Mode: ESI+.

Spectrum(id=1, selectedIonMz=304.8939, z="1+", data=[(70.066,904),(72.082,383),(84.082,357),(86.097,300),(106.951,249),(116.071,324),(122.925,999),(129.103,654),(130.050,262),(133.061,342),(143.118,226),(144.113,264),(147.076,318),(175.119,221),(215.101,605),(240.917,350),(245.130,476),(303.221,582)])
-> By mass alone: 86.097 C5H12N+, 84.082 C5H10N+. Possible markers: 86.097 (leucine or isoleucine immonium), 84.082 (lysine or pipecolate immonium). No formula scored well. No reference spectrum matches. Eluted at 586 s.

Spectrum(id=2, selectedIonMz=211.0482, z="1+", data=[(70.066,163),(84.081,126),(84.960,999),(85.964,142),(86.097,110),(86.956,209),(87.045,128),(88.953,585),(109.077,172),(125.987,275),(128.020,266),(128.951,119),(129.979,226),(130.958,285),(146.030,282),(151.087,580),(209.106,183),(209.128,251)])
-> By mass alone: 87.045 C4H7O2+. No formula scored well. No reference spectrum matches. Eluted at 597 s.

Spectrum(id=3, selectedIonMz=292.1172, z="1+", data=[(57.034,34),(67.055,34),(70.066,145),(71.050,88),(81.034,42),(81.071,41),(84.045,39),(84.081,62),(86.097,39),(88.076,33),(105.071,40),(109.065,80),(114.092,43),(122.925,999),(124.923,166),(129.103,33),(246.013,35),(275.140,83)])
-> Ion formula C11H19KN5O2+; adduct and structure open. This ion alone may not settle the call. Much of the strong signal is not assigned to this ion. Eluted at 614 s.

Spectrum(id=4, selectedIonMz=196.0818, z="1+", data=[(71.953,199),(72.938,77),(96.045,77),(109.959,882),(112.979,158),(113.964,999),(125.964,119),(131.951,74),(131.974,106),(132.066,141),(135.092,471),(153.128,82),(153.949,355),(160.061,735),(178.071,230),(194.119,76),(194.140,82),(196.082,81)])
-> Mass differences fit H2O to 178.071, 2 H2O to 160.061, CH2O2 + H2O to 132.066. By mass alone: 132.066 C5H10NO3+. No formula scored well. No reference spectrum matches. Eluted at 608 s.

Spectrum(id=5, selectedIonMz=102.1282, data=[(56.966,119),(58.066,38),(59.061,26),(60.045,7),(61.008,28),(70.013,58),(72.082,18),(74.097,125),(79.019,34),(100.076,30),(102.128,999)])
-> Mass differences fit C2H4 to 74.097. No formula scored well. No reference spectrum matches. Eluted at 598 s.

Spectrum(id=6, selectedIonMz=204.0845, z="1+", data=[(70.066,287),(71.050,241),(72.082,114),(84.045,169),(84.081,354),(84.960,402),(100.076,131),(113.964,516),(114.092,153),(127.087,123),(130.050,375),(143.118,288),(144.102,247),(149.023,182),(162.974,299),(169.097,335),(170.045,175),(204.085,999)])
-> Ion formula C6H15NNaO5+; adduct and structure open. This ion alone may not settle the call. Eluted at 602 s.

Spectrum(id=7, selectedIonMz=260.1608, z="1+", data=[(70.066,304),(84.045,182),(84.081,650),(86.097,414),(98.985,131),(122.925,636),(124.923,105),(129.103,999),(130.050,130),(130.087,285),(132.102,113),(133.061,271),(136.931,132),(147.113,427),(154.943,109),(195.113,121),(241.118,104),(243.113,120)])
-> By mass alone: 147.113 C6H15N2O2+, 132.102 C6H14NO2+, 130.087 C6H12NO2+, 130.050 C5H8NO3+, 129.103 C6H13N2O+, 86.097 C5H12N+, 84.081 C5H10N+, 84.045 C4H6NO+. Possible markers: 86.097 (leucine or isoleucine immonium), 84.081 (lysine or pipecolate immonium), 84.045 (glutamate or glutamine fragment). No formula scored well. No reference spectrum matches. Eluted at 596 s.

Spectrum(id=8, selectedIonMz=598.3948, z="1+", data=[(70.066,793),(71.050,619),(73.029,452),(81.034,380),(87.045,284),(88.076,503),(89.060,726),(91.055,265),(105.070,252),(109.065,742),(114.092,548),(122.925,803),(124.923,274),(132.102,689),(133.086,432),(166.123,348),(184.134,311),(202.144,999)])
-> By mass alone: 133.086 C6H13O3+, 132.102 C6H14NO2+, 114.092 C6H12NO+, 109.065 C7H9O+, 105.070 C8H9+, 91.055 C7H7+, 89.060 C4H9O2+, 88.076 C4H10NO+, 87.045 C4H7O2+, 81.034 C5H5O+, 73.029 C3H5O2+. Possible markers: 133.086 (polyethylene glycol unit), 91.055 (benzyl or tropylium), 89.060 (polyethylene glycol unit). No formula scored well. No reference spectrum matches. Eluted at 587 s.

Spectrum(id=9, selectedIonMz=242.1866, z="1+", data=[(70.066,79,"C4H8N+"),(72.082,39),(84.081,98,"C5H10N+"),(86.097,81,"C5H12N+"),(112.076,33),(129.103,104,"C6H13N2O+"),(130.008,41),(141.102,113,"C7H13N2O+"),(169.098,39),(173.092,25),(197.165,128,"C11H21N2O+ (CH3NO lost)"),(209.092,53),(225.160,999,"C12H21N2O2+ (NH3 lost)"),(226.163,144),(227.103,45),(242.186,438,"C12H24N3O2+ precursor")])
-> Likely formula C12H23N3O2 ([M+H]+, ion C12H24N3O2+). Confidence 0.73. Eluted at 599 s.
Chance of each structure for C12H23N3O2 [M+H]+: 40% 3-(4-aminobutyl)-6-(2-methylpropyl)piperazine-2,5-dione, CC(C)CC1NC(=O)C(CCCCN)NC1=O; 10% 3-(4-aminobutyl)-6-[(2S)-butan-2-yl]piperazine-2,5-dione, CCC(C)C1NC(=O)C(CCCCN)NC1=O (in silico); 50% other

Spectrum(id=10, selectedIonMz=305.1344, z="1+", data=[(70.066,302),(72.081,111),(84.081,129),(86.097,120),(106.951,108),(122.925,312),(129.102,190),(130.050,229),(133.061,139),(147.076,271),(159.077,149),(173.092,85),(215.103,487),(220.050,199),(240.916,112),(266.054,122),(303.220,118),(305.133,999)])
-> Mass differences fit C5H8O4 to 173.092, C6H10O4 to 159.077, C6H8O6 to 129.102. By mass alone: 159.077 C6H11N2O3+, 130.050 C5H8NO3+, 129.102 C6H13N2O+, 86.097 C5H12N+, 84.081 C5H10N+, 72.081 C4H10N+. Possible markers: 86.097 (leucine or isoleucine immonium), 84.081 (lysine or pipecolate immonium). No formula scored well. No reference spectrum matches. Eluted at 604 s.

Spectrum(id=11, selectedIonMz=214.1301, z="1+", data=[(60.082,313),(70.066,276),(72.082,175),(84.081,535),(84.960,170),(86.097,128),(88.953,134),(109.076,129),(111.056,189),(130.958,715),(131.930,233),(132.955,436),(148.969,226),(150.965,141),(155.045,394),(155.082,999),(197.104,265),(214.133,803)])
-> Mass differences fit NH3 to 197.104. By mass alone: 155.082 C7H11N2O2+, 111.056 C5H7N2O+, 109.076 C6H9N2+. No formula scored well. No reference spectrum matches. Eluted at 615 s.

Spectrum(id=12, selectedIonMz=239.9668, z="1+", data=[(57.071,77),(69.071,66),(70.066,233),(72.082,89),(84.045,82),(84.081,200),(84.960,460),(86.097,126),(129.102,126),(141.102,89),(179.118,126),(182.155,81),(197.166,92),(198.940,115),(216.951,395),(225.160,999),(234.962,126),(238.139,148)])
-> No formula scored well. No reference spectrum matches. Eluted at 587 s.

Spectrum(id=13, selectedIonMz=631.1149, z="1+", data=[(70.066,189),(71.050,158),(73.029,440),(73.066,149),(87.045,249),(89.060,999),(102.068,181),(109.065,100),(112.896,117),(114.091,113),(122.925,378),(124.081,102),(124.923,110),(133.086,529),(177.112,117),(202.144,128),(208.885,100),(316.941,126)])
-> By mass alone: 133.086 C6H13O3+, 114.091 C6H12NO+, 109.065 C7H9O+, 89.060 C4H9O2+, 73.029 C3H5O2+. Possible markers: 133.086 (polyethylene glycol unit), 89.060 (polyethylene glycol unit). No formula scored well. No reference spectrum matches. Eluted at 591 s.

Spectrum(id=14, selectedIonMz=302.2189, z="1+", data=[(70.066,130,"C4H8N+"),(72.082,110,"C4H10N+"),(84.081,95,"C5H10N+"),(86.097,75,"C5H12N+"),(101.108,38,"C5H13N2+"),(102.092,178,"C5H12NO+"),(114.092,175,"C6H12NO+"),(119.118,36,"C5H15N2O+"),(127.087,70,"C6H11N2O+"),(129.102,63,"C6H13N2O+"),(142.087,92,"C7H12NO2+"),(144.113,735,"C6H14N3O+"),(145.117,47),(147.076,41,"C5H11N2O3+"),(242.186,36,"C12H24N3O2+ (CH4N2O lost)"),(268.166,86),(284.208,48,"C13H26N5O2+ (H2O lost)"),(302.219,999,"C13H28N5O3+ precursor")])
-> Likely formula C13H27N5O3 ([M+H]+, ion C13H28N5O3+). Confidence 0.76. Eluted at 587 s.
Chance of each structure for C13H27N5O3 [M+H]+: 15% CC(=O)NC(C(=O)NC(CO)CCCNC(=N)N)C(C)C (in silico); 85% other

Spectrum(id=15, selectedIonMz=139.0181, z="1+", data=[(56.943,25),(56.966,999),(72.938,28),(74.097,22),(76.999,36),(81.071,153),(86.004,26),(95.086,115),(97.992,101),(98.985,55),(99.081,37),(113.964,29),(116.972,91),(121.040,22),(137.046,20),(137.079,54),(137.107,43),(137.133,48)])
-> No formula scored well. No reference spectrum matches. Eluted at 601 s.

Spectrum(id=16, selectedIonMz=218.1137, z="1+", data=[(70.066,289,"C4H8N+"),(84.045,479,"C4H6NO+"),(84.081,444,"C5H10N+"),(90.056,667,"C3H8NO2+"),(129.102,280,"C6H13N2O+ (C2H3NO3 lost)"),(130.050,810,"C5H8NO3+ (C3H8N2O lost)"),(136.931,321),(147.076,999,"C5H11N2O3+ (C3H5NO lost)"),(147.113,229,"C6H15N2O2+ (C2HNO2 lost)"),(154.942,272),(156.065,231,"C7H10NO3+ (CH6N2O lost)"),(173.093,162,"C7H13N2O3+ (CH3NO lost)"),(175.119,267),(184.060,169),(194.973,184),(200.090,301),(201.085,170),(202.071,196)])
-> Likely formula C8H15N3O4 ([M+H]+, ion C8H16N3O4+). Likely class: Carboxylic acids and derivatives. Confidence 0.75. Eluted at 581 s.
Chance of each structure for C8H15N3O4 [M+H]+: 26% Alanyl-l-glutamine, CC(N)C(=O)NC(CCC(N)=O)C(=O)O; 3% CC(N)C(=O)NC(CCC(=O)O)C(N)=O; 3% 5-amino-2-(3-aminopropanoylamino)-5-oxopentanoic acid, NCCC(=O)NC(CCC(N)=O)C(=O)O (in silico); 3% H-Gln-Ala-OH, CC(NC(=O)C(N)CCC(N)=O)C(=O)O; 65% other

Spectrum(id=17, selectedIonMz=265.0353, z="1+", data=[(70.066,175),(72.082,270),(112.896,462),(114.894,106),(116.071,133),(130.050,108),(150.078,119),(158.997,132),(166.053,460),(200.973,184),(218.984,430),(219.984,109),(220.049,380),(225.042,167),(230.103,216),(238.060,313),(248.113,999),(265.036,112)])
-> By mass alone: 130.050 C5H8NO3+, 116.071 C5H10NO2+. No formula scored well. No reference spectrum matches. Eluted at 593 s.

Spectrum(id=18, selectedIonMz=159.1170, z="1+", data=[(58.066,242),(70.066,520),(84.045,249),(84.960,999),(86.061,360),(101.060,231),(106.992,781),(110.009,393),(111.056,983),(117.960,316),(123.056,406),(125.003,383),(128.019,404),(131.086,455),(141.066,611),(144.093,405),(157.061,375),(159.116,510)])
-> Mass differences fit C2H4 to 131.086. By mass alone: 131.086 C10H11+. No formula scored well. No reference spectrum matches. Eluted at 588 s.

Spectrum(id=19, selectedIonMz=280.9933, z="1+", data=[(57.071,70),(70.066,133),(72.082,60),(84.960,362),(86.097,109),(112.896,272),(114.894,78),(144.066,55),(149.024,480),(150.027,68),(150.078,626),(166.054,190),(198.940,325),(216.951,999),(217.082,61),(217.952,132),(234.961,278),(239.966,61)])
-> No formula scored well. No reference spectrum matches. Eluted at 598 s.

Spectrum(id=20, selectedIonMz=235.0927, z="1+", data=[(60.045,394,"C2H6NO+"),(70.066,97,"C4H8N+"),(72.082,45,"C4H10N+"),(84.045,319,"C4H6NO+"),(84.081,46,"C5H10N+"),(84.960,59),(86.097,52,"C5H12N+"),(88.040,153,"C3H6NO2+"),(106.050,999,"C3H8NO3+"),(110.072,82),(130.050,334,"C5H8NO3+"),(149.012,52),(162.078,44,"C6H12NO4+ (C2H3NO2 lost)"),(172.061,141,"C7H10NO4+ (CH5NO2 lost)"),(193.931,56),(210.951,66),(217.082,80,"C8H13N2O5+ (H2O lost)"),(218.066,101,"C8H12NO6+ (NH3 lost)")])
-> [M+H]+ of C8H14N2O6; best candidate, uncertain: NC(CCC(=O)NC(CO)C(=O)O)C(=O)O. Likely class: Carboxylic acids and derivatives. Confidence 0.58. Eluted at 602 s.
Chance of each structure for C8H14N2O6 [M+H]+: 58% NC(CCC(=O)NC(CO)C(=O)O)C(=O)O; 42% other

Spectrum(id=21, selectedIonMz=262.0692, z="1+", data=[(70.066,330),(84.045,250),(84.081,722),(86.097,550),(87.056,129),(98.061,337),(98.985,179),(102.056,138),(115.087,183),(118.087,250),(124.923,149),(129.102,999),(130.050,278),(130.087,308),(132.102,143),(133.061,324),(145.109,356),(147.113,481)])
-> By mass alone: 145.109 C5H13N4O+, 130.050 C5H8NO3+, 129.102 C6H13N2O+, 118.087 C5H12NO2+, 115.087 C5H11N2O+, 102.056 C4H8NO2+, 98.061 C5H8NO+, 87.056 C3H7N2O+, 84.081 C5H10N+, 84.045 C4H6NO+. Possible markers: 84.081 (lysine or pipecolate immonium), 84.045 (glutamate or glutamine fragment). No formula scored well. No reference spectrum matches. Eluted at 592 s.

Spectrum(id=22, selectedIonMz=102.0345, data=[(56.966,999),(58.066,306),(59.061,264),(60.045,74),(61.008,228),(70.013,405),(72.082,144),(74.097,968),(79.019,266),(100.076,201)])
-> No formula scored well. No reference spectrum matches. Eluted at 590 s.

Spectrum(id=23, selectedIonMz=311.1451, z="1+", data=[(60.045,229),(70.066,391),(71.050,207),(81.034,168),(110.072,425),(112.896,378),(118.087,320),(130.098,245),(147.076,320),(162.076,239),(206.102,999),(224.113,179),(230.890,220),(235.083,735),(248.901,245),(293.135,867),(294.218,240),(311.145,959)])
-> Mass differences fit H2O to 293.135. By mass alone: 130.098 C5H12N3O+, 118.087 C5H12NO2+, 110.072 C5H8N3+, 81.034 C5H5O+, 71.050 C4H7O+. Possible markers: 110.072 (histidine immonium). No formula scored well. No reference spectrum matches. Eluted at 615 s.

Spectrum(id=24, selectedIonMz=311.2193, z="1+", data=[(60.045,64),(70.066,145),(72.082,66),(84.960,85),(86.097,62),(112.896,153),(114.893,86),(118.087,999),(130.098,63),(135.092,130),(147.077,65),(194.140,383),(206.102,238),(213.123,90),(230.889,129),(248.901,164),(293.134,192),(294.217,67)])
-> By mass alone: 130.098 C5H12N3O+, 118.087 C5H12NO2+, 86.097 C5H12N+. No formula scored well. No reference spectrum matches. Eluted at 586 s.

Spectrum(id=25, selectedIonMz=249.1083, z="1+", data=[(70.066,295,"C4H8N+"),(72.082,366,"C4H10N+"),(74.061,654,"C3H8NO+"),(84.045,514,"C4H6NO+"),(84.082,488,"C5H10N+"),(86.097,302,"C5H12N+"),(88.040,147,"C3H6NO2+"),(102.055,540,"C4H8NO2+"),(118.087,200,"C5H12NO2+"),(120.066,999,"C4H10NO3+"),(129.102,200,"C6H13N2O+"),(130.050,330,"C5H8NO3+"),(138.053,151),(163.027,396,"C8H5NO3+•"),(186.076,147,"C8H12NO4+ (CH5NO2 lost)"),(204.072,357),(231.098,144,"C9H15N2O5+ (H2O lost)"),(233.051,476)])
-> Tentatively gamma-glutamylthreonine, CC(O)C(NC(=O)CCC(N)C(=O)O)C(=O)O or a related isomer (C9H16N2O6, [M+H]+). Likely class: Carboxylic acids and derivatives. Confidence 0.51. Eluted at 609 s.
Chance of each structure for C9H16N2O6 [M+H]+: 41% gamma-glutamylthreonine, CC(O)C(NC(=O)CCC(N)C(=O)O)C(=O)O; 59% other

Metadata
Organism: Streptomyces nojiriensis
Acquired on: Q Exactive HF
Strain: JCM 3382
Genotype: wild type
Material: culture extract
Genome: CP071139
Study: LC-MS/MS analaysis of Streptomyces nojiriensis JCM 3382 for secondary metabolite screening
